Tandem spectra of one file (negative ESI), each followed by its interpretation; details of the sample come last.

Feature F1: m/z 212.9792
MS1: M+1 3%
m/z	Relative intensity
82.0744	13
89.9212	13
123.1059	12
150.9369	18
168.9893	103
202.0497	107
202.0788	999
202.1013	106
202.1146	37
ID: Composition C4F7O2-; not identified further. Some main peaks are unassigned, so the spectrum may be mixed. Observed at 474 s. Energy setting: 25.

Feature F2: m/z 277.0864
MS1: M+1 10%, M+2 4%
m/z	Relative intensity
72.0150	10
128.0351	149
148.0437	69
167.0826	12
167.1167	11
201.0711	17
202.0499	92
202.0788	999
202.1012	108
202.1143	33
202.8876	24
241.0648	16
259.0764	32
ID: Formula candidates: C18H13O3-, score 0.33. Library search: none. Observed at 618 s. Energy setting: 25.

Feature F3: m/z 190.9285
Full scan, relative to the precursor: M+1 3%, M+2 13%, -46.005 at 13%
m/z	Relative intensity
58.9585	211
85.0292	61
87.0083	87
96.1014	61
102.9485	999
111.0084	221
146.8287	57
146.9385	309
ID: Reads as inorganic or metal-containing ion. Observed at 497 s. Energy setting: 25.

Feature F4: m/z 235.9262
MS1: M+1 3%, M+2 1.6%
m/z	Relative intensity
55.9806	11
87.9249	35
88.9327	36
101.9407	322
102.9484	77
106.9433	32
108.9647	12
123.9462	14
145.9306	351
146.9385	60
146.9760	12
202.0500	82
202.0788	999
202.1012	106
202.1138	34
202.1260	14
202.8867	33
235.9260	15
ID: Reads as inorganic or metal-containing ion. Observed at 593 s. Energy setting: 25.

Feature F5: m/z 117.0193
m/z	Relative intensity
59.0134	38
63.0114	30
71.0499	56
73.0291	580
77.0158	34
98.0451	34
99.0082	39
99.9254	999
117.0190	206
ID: C4H5O4-; most likely C4H6O4 as [M-H]-. No structure assigned. The spectrum may be mixed. Observed at 610 s. Energy setting: 25.

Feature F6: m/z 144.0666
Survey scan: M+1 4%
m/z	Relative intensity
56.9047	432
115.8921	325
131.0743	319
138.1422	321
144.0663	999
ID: Ion formula probably C6H10NO3-. Observed at 620 s. Energy setting: 25.

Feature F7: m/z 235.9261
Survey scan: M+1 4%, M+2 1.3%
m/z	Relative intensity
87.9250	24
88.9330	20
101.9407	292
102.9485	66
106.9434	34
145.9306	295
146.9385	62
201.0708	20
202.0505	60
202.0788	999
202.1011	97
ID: Reads as inorganic or metal-containing ion. Observed at 619 s. Energy setting: 25.

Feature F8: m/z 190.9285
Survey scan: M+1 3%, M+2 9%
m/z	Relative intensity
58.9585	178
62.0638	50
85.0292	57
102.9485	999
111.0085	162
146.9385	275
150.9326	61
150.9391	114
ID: Reads as inorganic or metal-containing ion. Observed at 585 s. Energy setting: 25.

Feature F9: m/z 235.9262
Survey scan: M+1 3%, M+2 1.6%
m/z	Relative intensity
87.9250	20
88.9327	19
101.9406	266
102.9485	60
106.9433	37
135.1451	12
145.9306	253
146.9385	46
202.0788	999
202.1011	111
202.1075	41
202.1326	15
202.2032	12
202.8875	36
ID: Reads as inorganic or metal-containing ion. Observed at 568 s. Energy setting: 25.

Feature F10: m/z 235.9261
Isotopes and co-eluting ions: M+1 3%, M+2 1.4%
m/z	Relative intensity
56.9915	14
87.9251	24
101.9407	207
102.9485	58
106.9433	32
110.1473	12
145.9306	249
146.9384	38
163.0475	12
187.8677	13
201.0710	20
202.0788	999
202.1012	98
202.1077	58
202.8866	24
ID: Reads as inorganic or metal-containing ion. Observed at 561 s. Energy setting: 25.

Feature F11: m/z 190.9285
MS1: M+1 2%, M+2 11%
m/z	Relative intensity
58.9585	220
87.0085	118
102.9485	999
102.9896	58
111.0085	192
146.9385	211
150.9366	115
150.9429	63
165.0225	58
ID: Reads as inorganic or metal-containing ion. Observed at 576 s. Energy setting: 25.

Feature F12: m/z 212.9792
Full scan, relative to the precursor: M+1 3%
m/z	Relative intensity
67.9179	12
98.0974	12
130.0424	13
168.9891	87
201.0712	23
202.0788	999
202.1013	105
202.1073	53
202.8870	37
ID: Composition C4F7O2-; not identified further. Some main peaks are unassigned, so the spectrum may be mixed. Observed at 608 s. Energy setting: 25.

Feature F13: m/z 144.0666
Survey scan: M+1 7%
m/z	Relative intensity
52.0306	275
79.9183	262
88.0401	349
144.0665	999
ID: C6H10NO3-; most likely C6H11NO3 as [M-H]-. No structure assigned. Observed at 627 s. Energy setting: 25.

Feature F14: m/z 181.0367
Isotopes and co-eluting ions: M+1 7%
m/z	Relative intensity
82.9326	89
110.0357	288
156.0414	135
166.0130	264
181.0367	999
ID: Likely 7-Methyluric acid, Cn1c(=O)[nH]c2[nH]c(=O)[nH]c(=O)c21 or a close isomer (C6H6N4O3, [M-H]-). Class: Imidazopyrimidines. Observed at 502 s. Energy setting: 25.
Fragment ions: 110.0357 C4H4N3O- (loss of C2HNO2); 181.0367 C6H5N4O3- precursor
Possible structures for C6H6N4O3 [M-H]- (probability): 7-Methyluric acid, Cn1c(=O)[nH]c2[nH]c(=O)[nH]c(=O)c21 48%; 9-Methyluric acid, Cn1c(=O)[nH]c2c(=O)[nH]c(=O)[nH]c21 13%; 6-hydroxy-2-methyl-4H-pyrazolo[4,3-d]pyrimidine-5,7-dione, Cn1cc2[nH]c(=O)n(O)c(=O)c2n1 6%; none of these 33%

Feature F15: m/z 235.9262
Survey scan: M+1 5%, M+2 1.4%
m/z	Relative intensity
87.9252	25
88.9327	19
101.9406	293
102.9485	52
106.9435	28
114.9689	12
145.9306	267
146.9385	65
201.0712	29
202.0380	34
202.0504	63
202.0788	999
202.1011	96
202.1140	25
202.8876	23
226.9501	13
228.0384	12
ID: Reads as inorganic or metal-containing ion. Observed at 575 s. Energy setting: 25.

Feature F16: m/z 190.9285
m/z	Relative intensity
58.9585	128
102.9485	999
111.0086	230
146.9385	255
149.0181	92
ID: Reads as inorganic or metal-containing ion. Observed at 562 s. Energy setting: 25.

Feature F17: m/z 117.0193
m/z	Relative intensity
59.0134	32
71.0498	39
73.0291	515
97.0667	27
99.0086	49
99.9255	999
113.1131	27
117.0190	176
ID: C4H5O4-; most likely C4H6O4 as [M-H]-. No structure assigned. The spectrum may be mixed. Observed at 620 s. Energy setting: 25.

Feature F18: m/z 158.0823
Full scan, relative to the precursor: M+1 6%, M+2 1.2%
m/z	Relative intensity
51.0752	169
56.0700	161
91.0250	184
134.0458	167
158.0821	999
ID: Ion formula probably C7H12NO3-. Observed at 464 s. Energy setting: 25.

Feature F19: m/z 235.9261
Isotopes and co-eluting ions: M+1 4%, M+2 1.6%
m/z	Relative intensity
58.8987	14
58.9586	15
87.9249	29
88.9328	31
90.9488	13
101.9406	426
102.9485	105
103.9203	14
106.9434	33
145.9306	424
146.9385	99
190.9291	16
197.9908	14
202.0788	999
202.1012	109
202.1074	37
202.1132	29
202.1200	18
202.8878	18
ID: Reads as inorganic or metal-containing ion. Observed at 463 s. Energy setting: 25.

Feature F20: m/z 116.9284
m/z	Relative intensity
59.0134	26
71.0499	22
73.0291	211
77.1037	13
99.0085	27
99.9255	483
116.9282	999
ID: No formula scored well. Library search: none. Observed at 619 s. Energy setting: 25.

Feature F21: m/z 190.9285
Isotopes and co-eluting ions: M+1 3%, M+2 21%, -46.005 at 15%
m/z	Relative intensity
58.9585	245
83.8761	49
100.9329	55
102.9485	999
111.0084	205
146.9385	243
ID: Reads as inorganic or metal-containing ion. Observed at 456 s. Energy setting: 25.

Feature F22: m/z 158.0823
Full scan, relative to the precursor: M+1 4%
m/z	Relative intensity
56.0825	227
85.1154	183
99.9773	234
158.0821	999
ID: Ion formula probably C7H12NO3-. Observed at 561 s. Energy setting: 25.

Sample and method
Species: Homo sapiens
Mass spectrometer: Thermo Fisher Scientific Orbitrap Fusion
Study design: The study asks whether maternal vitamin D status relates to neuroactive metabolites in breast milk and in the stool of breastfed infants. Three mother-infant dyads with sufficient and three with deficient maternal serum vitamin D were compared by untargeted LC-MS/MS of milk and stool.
Sample: extract: methanol; material: infant stool; clinical group: maternal vitamin D deficient (25-D <20 ng/mL); vitamin d status: Low; sample source: Infant Stool MS Ionization
Study: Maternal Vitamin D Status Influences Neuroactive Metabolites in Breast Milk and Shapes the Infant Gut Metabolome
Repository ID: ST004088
